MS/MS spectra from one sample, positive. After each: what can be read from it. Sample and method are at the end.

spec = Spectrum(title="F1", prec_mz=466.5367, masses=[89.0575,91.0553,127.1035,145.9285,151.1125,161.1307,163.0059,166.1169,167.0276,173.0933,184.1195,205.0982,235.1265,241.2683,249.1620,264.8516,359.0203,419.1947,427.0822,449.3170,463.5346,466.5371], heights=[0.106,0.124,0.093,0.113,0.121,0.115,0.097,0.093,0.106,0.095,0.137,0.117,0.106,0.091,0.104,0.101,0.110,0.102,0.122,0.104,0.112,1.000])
Best ion formula, uncertain: C32H68N+. This scan alone may not settle the call. Some main peaks are unassigned, so the spectrum may be mixed. Observed at 533 s.

spec = Spectrum(title="F2", prec_mz=803.6631, masses=[124.9944,148.1436,184.0730,184.1142,185.0713,252.2672,263.2267,264.2683,265.2714,271.9867,282.2776,283.9935,417.2027,445.2433,494.5681,590.6195,602.5873,603.5889,604.5969,619.5237,620.6005,621.5965], heights=[0.075,0.072,1.000,0.073,0.089,0.128,0.065,0.299,0.163,0.075,0.089,0.104,0.069,0.068,0.081,0.067,0.093,0.151,0.141,0.079,0.170,0.116], annotation=["","","C5H15NO4P+","","","C17H34N+","","C18H34N+","","","C18H36NO+","","","","C34H72N+","C40H80NO+","C40H76NO2+","C44H75+","","","",""])
Best ion formula, uncertain: C45H92N2O7P+. Estimated probability 0.57. Observed at 540 s.

spec = Spectrum(title="F3", prec_mz=803.6639, masses=[184.0724,184.1095,185.0753,186.0856,252.2728,264.2680,265.2711,282.2774,437.2184,439.1824,463.4106,497.3661,498.3153,545.2460,602.5870,603.5853,604.6005,620.5950,621.5998,622.6171,767.5211,782.6525], heights=[1.000,0.065,0.103,0.049,0.056,0.207,0.048,0.072,0.044,0.049,0.051,0.044,0.054,0.072,0.189,0.074,0.130,0.160,0.065,0.060,0.051,0.072], annotation=["C5H15NO4P+","C6H19NO3P+","","","","C18H34N+","","C18H36NO+","","","","","","","C40H76NO2+","","C40H78NO2+","C40H78NO3+","","","",""])
Tentatively the lipid SM 40:1;O3 (C45H91N2O7P, [M+H]+). Estimated probability 0.57. Observed at 565 s.

spec = Spectrum(title="F4", prec_mz=480.5152, masses=[88.0728,102.0907,107.0813,159.1560,228.2311,229.2348,243.3042,254.2874,256.2638,257.2676,270.3167,284.2932,285.2941,298.3114,312.3242,326.3485,340.3590,385.6935,434.3427,445.3987,464.5248,480.5159], heights=[0.022,0.011,0.007,0.007,0.060,0.013,0.007,0.009,0.119,0.023,0.011,0.037,0.008,0.013,0.014,0.010,0.009,0.007,0.007,0.009,0.007,1.000], annotation=["","C5H12NO+","","","C14H30NO+","","","","C16H34NO+","","C18H40N+","C18H38NO+","","C19H40NO+","C20H42NO+","","C22H46NO+","","","","","C32H66NO+ precursor"])
C32H66NO+; most likely C32H65NO as [M+H]+. No structure assigned. Likely class: Fatty Acyls. Estimated probability 0.81. Observed at 625 s.
Possible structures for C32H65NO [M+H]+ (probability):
- 0.38 N-hexadecylhexadecanamide, CCCCCCCCCCCCCCCCNC(=O)CCCCCCCCCCCCCCC
- 0.24 N-octadecyltetradecanamide, CCCCCCCCCCCCCCCCCCNC(=O)CCCCCCCCCCCCC
- 0.06 N-tetradecyloctadecanamide, CCCCCCCCCCCCCCCCCC(=O)NCCCCCCCCCCCCCC
- 0.32 none of these

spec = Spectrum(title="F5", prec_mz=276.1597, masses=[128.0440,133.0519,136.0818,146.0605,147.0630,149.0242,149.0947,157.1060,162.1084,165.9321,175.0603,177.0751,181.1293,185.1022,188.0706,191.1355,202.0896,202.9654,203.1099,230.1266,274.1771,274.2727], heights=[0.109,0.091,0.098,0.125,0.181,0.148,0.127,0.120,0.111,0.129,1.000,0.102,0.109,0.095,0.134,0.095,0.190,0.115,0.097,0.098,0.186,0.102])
Composition C16H22NO3+; not identified further. Some main peaks are unassigned, so the spectrum may be mixed. Observed at 551 s.

spec = Spectrum(title="F6", prec_mz=771.5137, masses=[89.0574,107.0804,143.9777,184.0730,185.0725,195.0018,197.0508,227.2033,235.1017,252.2617,265.2588,266.2569,391.1853,442.4410,480.3310,521.1787,531.4089,577.5150,578.5161,629.5544,769.4922,771.5092], heights=[0.093,0.114,0.101,0.278,0.106,1.000,0.118,0.149,0.096,0.104,0.121,0.103,0.101,0.099,0.094,0.103,0.146,0.099,0.096,0.098,0.132,0.288], annotation=["","","","C9H12O4+•","","C3H9NaO6P+","","","","","","","","","","","","","","","","C40H77NaO10P+ precursor"])
Best ion formula, uncertain: C40H77NaO10P+. Likely class: Glycerophospholipids. Estimated probability 0.54. Observed at 581 s.

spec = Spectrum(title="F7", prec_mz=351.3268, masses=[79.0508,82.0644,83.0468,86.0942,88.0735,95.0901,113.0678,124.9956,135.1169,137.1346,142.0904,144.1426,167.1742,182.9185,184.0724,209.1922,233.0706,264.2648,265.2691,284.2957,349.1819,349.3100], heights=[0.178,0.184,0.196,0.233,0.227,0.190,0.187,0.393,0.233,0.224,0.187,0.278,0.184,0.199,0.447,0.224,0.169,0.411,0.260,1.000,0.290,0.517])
Low-mass fragments fit 135.1169 C10H15+. No confident formula. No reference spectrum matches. Observed at 629 s.

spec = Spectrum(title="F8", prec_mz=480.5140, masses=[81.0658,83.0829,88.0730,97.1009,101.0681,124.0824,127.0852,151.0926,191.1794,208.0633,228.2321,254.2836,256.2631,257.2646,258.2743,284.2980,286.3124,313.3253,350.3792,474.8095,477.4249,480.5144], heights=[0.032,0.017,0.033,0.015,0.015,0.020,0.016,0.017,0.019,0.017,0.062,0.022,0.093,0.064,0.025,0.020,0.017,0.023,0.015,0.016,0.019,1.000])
Best ion formula, uncertain: C32H66NO+. Observed at 616 s.

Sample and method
Sample origin: Pseudomonas aeruginosa
Instrument: maXis
Sample: strain: PA14; treatment: bicarbonate
Project: Bicarbonate and Pseudomonas 3D
Accession: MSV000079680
